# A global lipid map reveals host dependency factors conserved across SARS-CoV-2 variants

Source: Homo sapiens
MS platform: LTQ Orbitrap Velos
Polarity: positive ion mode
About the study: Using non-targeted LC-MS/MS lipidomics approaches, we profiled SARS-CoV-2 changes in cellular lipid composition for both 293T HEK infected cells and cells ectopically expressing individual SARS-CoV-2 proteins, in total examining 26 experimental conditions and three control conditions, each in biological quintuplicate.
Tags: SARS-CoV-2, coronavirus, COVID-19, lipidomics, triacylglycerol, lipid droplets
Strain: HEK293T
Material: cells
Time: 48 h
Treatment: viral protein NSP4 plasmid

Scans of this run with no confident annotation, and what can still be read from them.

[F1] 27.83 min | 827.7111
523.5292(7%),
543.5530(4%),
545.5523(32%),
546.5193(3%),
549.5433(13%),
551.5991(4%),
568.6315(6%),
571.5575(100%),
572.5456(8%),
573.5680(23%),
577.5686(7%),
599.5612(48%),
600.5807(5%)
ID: Ion formula C51H96NaO6+; adduct and structure open. A better scan would help confirm this.

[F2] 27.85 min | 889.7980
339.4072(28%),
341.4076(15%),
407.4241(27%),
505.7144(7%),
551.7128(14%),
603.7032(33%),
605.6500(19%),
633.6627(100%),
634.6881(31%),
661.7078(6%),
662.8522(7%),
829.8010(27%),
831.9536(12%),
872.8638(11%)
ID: Ion formula probably C55H105N2O6+. Another ion of the same compound would help confirm this.

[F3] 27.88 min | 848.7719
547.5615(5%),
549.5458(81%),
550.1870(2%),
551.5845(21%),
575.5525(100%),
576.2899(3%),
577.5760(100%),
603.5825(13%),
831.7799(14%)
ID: Ion formula probably C53H102NO6+. A better scan would help confirm this.

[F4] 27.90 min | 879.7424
571.5579(4%),
573.6171(2%),
575.6318(10%),
577.6225(6%),
595.5315(6%) [C37H71O5+],
597.5601(100%),
598.4997(3%),
599.6059(51%),
601.5710(8%),
603.6240(4%),
623.5728(66%) [C41H76NaO2+],
624.5451(3%),
625.6138(34%) [C40H81O4+],
651.6396(2%)
ID: Likely formula C55H100O6 ([M+Na]+, ion C55H100NaO6+). Likely class: Glycerolipids. A better scan would help confirm this.

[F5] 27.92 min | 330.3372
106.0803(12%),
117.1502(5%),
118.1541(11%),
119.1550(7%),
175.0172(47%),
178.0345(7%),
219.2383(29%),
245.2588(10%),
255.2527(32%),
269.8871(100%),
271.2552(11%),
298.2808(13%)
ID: Ion formula C20H44NO2+; adduct and structure open. Much of the strong signal is not assigned to this ion.

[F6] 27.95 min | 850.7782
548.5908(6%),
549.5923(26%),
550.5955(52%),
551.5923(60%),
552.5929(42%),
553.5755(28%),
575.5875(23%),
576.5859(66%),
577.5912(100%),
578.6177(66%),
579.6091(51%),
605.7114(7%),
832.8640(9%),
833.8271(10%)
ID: Ion formula probably C53H102NO6+. What was isolated is the M+2 isotope of that ion.

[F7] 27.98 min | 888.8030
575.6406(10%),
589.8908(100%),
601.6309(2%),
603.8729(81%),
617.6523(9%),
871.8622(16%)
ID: Ion formula probably C56H106NO6+. Much of the strong signal is not assigned to this ion.

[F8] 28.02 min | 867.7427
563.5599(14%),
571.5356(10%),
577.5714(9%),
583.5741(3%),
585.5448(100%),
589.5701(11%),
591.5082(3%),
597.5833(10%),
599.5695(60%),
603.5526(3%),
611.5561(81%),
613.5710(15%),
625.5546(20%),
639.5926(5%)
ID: Ion formula C54H100NaO6+; adduct and structure open. A better scan would help confirm this.

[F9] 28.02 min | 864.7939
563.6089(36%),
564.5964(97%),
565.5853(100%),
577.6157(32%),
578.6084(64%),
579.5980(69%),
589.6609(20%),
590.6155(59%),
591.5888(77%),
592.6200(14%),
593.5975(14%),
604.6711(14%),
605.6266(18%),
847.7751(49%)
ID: Ion formula probably C54H104NO6+. What was isolated is the M+2 isotope of that ion.

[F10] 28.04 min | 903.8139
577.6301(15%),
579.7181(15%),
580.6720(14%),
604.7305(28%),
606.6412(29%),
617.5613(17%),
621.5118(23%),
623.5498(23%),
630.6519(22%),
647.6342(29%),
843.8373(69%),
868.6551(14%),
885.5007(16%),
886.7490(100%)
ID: Ion formula probably C56H107N2O6+. Another ion of the same compound would help confirm this.

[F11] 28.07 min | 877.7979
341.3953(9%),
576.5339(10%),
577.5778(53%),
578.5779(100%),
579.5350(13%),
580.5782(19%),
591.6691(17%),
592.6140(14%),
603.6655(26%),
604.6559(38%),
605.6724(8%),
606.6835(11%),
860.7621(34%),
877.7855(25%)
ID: Ion formula probably C54H105N2O6+. A better scan would help confirm this.

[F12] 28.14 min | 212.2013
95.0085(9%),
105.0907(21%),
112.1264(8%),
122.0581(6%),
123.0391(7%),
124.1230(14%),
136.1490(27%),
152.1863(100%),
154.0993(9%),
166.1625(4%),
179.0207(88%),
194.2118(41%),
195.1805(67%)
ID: Ion formula probably C13H26NO+. A better scan would help confirm this. Much of the strong signal is not assigned to this ion.

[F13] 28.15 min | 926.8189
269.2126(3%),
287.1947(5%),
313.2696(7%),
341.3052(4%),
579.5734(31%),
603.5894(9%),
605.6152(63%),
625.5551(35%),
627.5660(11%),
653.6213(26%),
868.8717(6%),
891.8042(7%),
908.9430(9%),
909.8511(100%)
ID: Ion formula C59H108NO6+; adduct and structure open.

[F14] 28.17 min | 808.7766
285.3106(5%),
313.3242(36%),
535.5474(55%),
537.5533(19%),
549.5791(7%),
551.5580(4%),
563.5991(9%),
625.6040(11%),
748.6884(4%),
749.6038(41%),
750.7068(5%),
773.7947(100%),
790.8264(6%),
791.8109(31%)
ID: Ion formula probably C51H102NO5+. Much of the strong signal is not assigned to this ion.

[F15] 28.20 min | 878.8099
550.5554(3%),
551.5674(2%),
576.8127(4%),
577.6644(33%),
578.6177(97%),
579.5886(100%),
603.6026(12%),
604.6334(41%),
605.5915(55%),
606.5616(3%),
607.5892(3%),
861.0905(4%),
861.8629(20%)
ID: Ion formula probably C55H106NO6+. What was isolated is the M+2 isotope of that ion.

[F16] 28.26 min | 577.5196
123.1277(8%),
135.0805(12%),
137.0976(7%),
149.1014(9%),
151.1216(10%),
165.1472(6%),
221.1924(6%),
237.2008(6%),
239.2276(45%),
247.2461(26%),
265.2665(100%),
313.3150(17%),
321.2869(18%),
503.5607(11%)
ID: Ion formula C37H69O4+; adduct and structure open. A better scan would help confirm this. Much of the strong signal is not assigned to this ion.

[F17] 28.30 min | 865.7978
341.3143(52%),
537.5663(5%),
564.5803(6%),
565.5364(39%),
566.5756(66%),
577.4778(39%),
578.5413(75%),
579.5746(100%) [C38H75O3+],
583.5732(10%),
591.5175(43%),
592.5243(57%),
609.6379(9%),
620.6191(5%),
848.9180(7%)
ID: Ion formula probably C53H105N2O6+. A better scan would help confirm this.

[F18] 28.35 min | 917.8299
577.6663(10%) [C41H85+],
603.5661(31%) [C35H75N2O5+],
604.6322(57%),
617.6626(30%) [C43H85O+],
618.6211(100%) [C41H80NO2+],
630.7234(18%),
631.7259(25%),
633.6322(44%) [C41H81N2O2+],
635.5217(16%),
661.5799(36%) [C42H77O5+],
857.7209(22%),
882.7830(11%),
899.8808(17%),
900.9139(30%)
ID: Ion formula probably C57H109N2O6+. Another ion of the same compound would help confirm this.

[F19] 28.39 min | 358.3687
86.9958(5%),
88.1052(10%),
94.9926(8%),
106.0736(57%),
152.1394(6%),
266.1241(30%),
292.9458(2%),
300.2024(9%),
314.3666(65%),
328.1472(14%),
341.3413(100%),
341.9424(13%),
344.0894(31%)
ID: [M+NH4]+ of C22H44O2; a weak lead is behenic-acid, CCCCCCCCCCCCCCCCCCCCCC(=O)O or something close to it.

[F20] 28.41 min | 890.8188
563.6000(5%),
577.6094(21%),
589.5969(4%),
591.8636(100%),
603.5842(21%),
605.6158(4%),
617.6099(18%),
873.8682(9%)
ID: Ion formula probably C56H108NO6+. Much of the strong signal is not assigned to this ion.

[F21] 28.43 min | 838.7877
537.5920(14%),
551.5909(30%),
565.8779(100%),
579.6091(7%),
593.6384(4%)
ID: Ion formula probably C52H104NO6+. Much of the strong signal is not assigned to this ion.

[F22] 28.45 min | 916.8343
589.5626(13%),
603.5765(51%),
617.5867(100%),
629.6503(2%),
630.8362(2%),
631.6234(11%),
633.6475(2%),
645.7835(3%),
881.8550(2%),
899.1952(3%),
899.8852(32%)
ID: Ion formula probably C58H110NO6+.

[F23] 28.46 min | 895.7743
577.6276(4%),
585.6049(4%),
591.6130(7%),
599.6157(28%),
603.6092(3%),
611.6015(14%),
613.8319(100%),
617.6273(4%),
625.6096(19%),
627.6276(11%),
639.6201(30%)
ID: Ion formula C56H104NaO6+; adduct and structure open. A better scan would help confirm this.

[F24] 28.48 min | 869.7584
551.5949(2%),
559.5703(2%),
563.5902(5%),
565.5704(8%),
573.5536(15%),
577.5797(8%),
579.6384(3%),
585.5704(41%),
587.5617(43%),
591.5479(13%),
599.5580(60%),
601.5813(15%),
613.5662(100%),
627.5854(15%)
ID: Ion formula probably C56H101O6+. A better scan would help confirm this.

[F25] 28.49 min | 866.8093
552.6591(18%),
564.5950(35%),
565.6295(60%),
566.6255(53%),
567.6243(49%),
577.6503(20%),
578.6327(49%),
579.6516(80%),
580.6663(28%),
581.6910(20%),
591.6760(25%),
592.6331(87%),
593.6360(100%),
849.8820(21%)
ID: Ion formula probably C54H106NO6+. What was isolated is the M+2 isotope of that ion.

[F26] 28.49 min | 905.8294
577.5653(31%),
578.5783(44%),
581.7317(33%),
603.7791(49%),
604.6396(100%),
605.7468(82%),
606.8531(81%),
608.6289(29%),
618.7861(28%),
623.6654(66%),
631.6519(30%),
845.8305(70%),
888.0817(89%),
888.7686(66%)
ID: Ion formula probably C56H109N2O6+. Another ion of the same compound would help confirm this.

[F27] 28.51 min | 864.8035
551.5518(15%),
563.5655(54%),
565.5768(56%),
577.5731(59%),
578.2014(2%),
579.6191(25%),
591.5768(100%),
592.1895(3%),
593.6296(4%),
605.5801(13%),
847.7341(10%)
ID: Ion formula C54H106NO6+; adduct and structure open. A better scan would help confirm this.

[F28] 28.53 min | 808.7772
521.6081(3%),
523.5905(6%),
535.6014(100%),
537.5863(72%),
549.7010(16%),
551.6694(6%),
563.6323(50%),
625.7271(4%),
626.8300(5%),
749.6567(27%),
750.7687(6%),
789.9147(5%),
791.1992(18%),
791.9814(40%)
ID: Ion formula probably C51H102NO5+.

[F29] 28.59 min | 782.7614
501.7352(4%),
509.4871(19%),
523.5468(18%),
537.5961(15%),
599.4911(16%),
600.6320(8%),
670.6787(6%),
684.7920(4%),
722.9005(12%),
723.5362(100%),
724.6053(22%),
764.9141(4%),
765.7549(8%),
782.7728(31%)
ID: Ion formula probably C49H100NO5+. Much of the strong signal is not assigned to this ion.
